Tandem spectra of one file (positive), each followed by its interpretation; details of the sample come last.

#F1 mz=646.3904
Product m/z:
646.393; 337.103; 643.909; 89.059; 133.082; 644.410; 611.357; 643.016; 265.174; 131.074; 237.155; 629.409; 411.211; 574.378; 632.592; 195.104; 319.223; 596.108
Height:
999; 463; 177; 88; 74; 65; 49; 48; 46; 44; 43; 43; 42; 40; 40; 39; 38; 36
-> Low-mass fragments fit 89.059 C4H9O2+. Often a marker: 89.059 (polyethylene glycol unit); isomers are possible. tR 286 s.

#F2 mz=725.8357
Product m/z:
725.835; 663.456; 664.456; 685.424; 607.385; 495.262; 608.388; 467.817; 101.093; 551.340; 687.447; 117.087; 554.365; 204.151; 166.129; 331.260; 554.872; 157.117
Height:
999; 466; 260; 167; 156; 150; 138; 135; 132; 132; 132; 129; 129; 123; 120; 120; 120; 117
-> Unassigned. tR 435 s.

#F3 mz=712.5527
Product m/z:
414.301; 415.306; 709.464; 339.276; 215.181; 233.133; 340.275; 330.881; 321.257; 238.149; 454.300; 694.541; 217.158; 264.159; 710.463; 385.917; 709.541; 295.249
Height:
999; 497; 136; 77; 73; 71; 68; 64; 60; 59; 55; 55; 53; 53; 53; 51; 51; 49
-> Best ion formula, uncertain: C44H74NO6+. Estimated probability 0.57. tR 392 s.
Candidates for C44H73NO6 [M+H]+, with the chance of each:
  CCCCCC=CCC=CCCCCCCCC(=O)OC1CCC2(C)C(CCC3C2CC(O)C2(C)C(C(C)CCC(=O)NCC(=O)O)CCC32)C1: 0.22
  something else: 0.78
Assigned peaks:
  217.158 = C15H21O+
  233.133 = C18H17+
  264.159 = C15H22NO3+
  321.257 = C24H33+
  414.301 = C26H40NO3+
  694.541 = C44H72NO5+ (H2O lost)

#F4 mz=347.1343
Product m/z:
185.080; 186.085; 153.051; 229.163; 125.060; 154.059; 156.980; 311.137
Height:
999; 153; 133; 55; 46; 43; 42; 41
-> Ion C15H23O9+, likely [M+H]+ of C15H22O9; structure open. Estimated probability 0.82. tR 135 s.
Assigned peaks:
  125.060 = C7H9O2+
  185.080 = C9H13O4+ (C6H10O5 lost)

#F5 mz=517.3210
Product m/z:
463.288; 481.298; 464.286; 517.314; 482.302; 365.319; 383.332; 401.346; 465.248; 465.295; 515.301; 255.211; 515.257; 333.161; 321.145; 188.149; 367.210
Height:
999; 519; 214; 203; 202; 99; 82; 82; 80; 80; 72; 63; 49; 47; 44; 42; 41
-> Ion C27H49O7S+, likely [M+H]+ of C27H48O7S; structure open. Likely class: Steroids and steroid derivatives. Estimated probability 0.86. tR 229 s.
Assigned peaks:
  365.319 = C24H45S+ (C3H4O7 lost)
  383.332 = C24H47OS+ (C3H2O6 lost)
  401.346 = C24H49O2S+ (C3O5 lost)
  463.288 = C27H43O4S+ (3 H2O lost)
  481.298 = C27H45O5S+ (2 H2O lost)
  517.314 = C27H49O7S+ precursor

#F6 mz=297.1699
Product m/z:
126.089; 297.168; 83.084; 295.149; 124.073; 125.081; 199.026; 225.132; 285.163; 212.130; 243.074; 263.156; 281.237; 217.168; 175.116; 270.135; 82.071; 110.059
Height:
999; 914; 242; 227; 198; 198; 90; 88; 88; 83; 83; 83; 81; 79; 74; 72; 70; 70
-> Low-mass fragments fit 83.084 C6H11+. Ranked ion formulas (unconfirmed): C17H21N4O+ 0.16. tR 184 s.

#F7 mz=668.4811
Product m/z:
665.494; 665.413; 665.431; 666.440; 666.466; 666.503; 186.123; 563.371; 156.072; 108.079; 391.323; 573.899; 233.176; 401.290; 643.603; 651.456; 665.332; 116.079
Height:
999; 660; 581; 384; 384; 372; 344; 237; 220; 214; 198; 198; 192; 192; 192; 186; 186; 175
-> Mass differences fit NH3 to 651.456. tR 342 s.

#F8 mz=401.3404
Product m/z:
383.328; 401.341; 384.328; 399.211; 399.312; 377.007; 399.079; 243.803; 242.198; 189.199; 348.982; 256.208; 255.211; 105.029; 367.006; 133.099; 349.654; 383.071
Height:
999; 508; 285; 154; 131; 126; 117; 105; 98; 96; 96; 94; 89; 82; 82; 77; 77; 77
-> Best ion formula, uncertain: C27H45O2+. Estimated probability 0.84. tR 257 s.
Candidates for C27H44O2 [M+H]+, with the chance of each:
  alfacalcidol, C=C1C(=CC=C2CCCC3(C)C2CCC3C(C)CCCC(C)C)CC(O)CC1O: 0.34
  cholesta-5,7-dien-3beta,25-diol, CC(CCCC(C)(C)O)C1CCC2C3=CC=C4CC(O)CCC4(C)C3CCC21C: 0.07
  cholesta-5,7-dien-3beta,4beta-diol, CC(C)CCCC(C)C1CCC2C3=CC=C4C(O)C(O)CCC4(C)C3CCC21C: 0.06
  something else: 0.53
Assigned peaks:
  255.211 = C19H27+ (C8H18O2 lost)
  383.328 = C27H43O+ (H2O lost)
  401.341 = C27H45O2+ precursor

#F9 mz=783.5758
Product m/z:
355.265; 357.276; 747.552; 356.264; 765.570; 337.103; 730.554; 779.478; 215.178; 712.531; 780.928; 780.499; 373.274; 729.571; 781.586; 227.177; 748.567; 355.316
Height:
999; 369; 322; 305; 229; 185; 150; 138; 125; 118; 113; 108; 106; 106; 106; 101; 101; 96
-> Best ion formula, uncertain: C48H79O8+. Estimated probability 0.55. tR 322 s.
Candidates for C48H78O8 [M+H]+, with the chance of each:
  CC(CCC(=O)OC1CCC2(C)C(C1)CC(O)C1C2CC(O)C2(C)C(C(C)CCC(=O)O)CCC12)C1CCC2C3CCC4CC(O)CCC4(C)C3CC(O)C12C: 0.15
  CC(CCC(=O)O)C1CCC2C3C(O)CC4CC(O)(C(CC(=O)O)C(C)C5CCC6C7C(O)CC8CC(O)CCC8(C)C7CCC56C)CCC4(C)C3CCC12C: 0.05
  something else: 0.80
Assigned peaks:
  215.178 = C16H23+
  227.177 = C17H23+
  355.265 = C24H35O2+
  355.316 = C22H43O3+
  357.276 = C24H37O2+
  373.274 = C24H37O3+
  729.571 = C45H77O7+ (C3H2O lost)
  747.552 = C48H75O6+ (2 H2O lost)
  765.570 = C48H77O7+ (H2O lost)

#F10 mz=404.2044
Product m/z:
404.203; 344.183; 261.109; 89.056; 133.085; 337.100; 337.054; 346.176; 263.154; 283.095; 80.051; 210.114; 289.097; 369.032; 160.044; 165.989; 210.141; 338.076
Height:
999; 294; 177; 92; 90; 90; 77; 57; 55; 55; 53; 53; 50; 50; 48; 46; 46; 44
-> Mass differences fit C2H4O2 to 344.183. tR 181 s.

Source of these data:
Organism or sample type: Homo sapiens
Acquired on: maXis
Clinical group: healthy
Material: feces
Dataset: DrugMetabolism
Tags: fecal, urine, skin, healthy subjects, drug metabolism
